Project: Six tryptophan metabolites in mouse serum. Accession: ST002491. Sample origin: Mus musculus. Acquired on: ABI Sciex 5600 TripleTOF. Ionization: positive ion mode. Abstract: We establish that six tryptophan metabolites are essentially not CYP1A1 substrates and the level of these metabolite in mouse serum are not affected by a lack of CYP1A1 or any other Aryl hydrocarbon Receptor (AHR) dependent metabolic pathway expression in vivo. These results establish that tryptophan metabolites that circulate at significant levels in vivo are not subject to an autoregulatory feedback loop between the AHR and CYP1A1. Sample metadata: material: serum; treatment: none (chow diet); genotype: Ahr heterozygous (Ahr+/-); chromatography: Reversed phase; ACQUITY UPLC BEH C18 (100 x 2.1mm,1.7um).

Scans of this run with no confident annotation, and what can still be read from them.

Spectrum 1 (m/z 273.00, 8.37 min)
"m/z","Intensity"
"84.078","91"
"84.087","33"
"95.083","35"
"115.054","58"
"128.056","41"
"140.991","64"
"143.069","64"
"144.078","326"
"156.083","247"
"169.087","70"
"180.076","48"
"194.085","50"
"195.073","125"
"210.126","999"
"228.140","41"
Likely inorganic or metal-containing ion. This scan alone may not settle the call. Estimated probability 0.78.

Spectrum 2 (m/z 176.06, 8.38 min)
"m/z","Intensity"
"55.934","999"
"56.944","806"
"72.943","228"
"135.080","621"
Likely inorganic or metal-containing ion. This scan alone may not settle the call. Estimated probability 0.78.

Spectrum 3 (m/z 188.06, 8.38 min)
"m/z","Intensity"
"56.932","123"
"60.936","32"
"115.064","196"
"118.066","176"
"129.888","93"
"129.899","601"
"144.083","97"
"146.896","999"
Likely inorganic or metal-containing ion. Estimated probability 0.80.
